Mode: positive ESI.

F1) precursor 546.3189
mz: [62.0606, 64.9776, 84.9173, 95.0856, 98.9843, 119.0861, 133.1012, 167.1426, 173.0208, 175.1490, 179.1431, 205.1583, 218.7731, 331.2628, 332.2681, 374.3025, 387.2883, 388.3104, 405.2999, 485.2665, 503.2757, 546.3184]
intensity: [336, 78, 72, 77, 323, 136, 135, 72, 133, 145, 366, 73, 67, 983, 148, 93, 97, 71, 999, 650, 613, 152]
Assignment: Likely formula C27H48NO8P ([M+H]+, ion C27H49NO8P+). Class: Glycerophospholipids. Retention 5.5 min.
Structure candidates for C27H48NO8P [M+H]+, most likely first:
- CCCCCc1oc(C=CCCCCCCCCC(=O)OCC(O)COP(=O)(O)OCCN)c(C)c1C (in silico) (9%)
- CCCCCc1oc(C=CCCCCCCCCC(=O)OC(CO)COP(=O)(O)OCCN)c(C)c1C (in silico) (3%)
- not listed (88%)
Peak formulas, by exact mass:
- 62.0606: C2H8NO+
- 95.0856: C7H11+
- 98.9843: H4O4P+
- 119.0861: C9H11+
- 133.1012: C10H13+
- 167.1426: C11H19O+
- 173.0208: C3H10O6P+
- 175.1490: C13H19+
- 179.1431: C12H19O+
- 205.1583: C14H21O+
- 331.2628: C22H35O2+
- 387.2883: C25H39O3+ (loss of C2H10NO5P)
- 405.2999: C25H41O4+ (loss of C2H8NO4P)
- 485.2665: C25H42O7P+ (loss of C2H7NO)
- 503.2757: C25H44O8P+ (loss of C2H5N)
- 546.3184: C27H49NO8P+ (precursor)

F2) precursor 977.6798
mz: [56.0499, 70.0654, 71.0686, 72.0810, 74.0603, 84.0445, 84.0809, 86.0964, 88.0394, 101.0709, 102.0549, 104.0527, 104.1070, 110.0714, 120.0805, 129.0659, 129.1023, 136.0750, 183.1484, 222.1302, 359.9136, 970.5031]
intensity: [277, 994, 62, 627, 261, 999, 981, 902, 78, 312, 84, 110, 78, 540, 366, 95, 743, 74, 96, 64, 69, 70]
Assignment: Low-mass fragments fit 129.1023 C6H13N2O+, 129.0659 C5H9N2O2+, 120.0805 C8H10N+, 110.0714 C5H8N3+, 104.1070 C5H14NO+, 102.0549 C4H8NO2+, 101.0709 C4H9N2O+, 88.0394 C3H6NO2+, 86.0964 C5H12N+, 84.0809 C5H10N+, 84.0445 C4H6NO+, 74.0603 C3H8NO+, 72.0810 C4H10N+, 70.0654 C4H8N+, 56.0499 C3H6N+. Often a marker: 120.0805 (phenylalanine immonium), 110.0714 (histidine immonium), 86.0964 (leucine or isoleucine immonium); isomers are possible. Retention 5.7 min.

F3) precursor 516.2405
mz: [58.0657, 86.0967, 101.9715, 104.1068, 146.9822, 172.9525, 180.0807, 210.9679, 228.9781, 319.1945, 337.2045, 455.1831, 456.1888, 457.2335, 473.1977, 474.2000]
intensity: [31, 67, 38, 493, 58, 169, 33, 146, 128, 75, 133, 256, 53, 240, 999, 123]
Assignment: Low-mass fragments fit 104.1068 C5H14NO+, 86.0967 C5H12N+. Often a marker: 104.1068 (choline); isomers are possible. Retention 6.0 min.

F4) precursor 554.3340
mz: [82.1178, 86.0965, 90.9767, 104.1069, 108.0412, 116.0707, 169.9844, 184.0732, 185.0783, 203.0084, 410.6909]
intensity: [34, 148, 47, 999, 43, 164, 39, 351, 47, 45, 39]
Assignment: Low-mass fragments fit 116.0707 C5H10NO2+, 104.1069 C5H14NO+, 86.0965 C5H12N+. Often a marker: 104.1069 (choline); isomers are possible. Candidate ion formulas, none certain: C24H55NNaO7P2+ 0.15. Retention 7.0 min.

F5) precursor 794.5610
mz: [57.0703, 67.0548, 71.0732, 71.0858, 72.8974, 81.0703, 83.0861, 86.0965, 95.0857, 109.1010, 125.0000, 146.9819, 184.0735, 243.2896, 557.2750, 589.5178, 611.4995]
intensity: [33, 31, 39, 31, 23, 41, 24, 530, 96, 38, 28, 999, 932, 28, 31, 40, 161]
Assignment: Low-mass fragments fit 95.0857 C7H11+, 86.0965 C5H12N+. Retention 7.5 min.

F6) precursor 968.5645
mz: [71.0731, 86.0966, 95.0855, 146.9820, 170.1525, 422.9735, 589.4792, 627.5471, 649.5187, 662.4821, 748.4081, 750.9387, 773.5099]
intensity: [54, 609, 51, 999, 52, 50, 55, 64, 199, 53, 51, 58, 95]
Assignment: Low-mass fragments fit 95.0855 C7H11+, 86.0966 C5H12N+. Often a marker: 86.0966 (leucine or isoleucine immonium); isomers are possible. Retention 7.9 min.

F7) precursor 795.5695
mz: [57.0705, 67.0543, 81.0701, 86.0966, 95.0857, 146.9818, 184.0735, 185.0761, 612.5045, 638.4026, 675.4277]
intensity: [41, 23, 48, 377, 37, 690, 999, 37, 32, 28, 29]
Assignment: Tentative composition C45H81NO8P+. Retention 8.0 min.
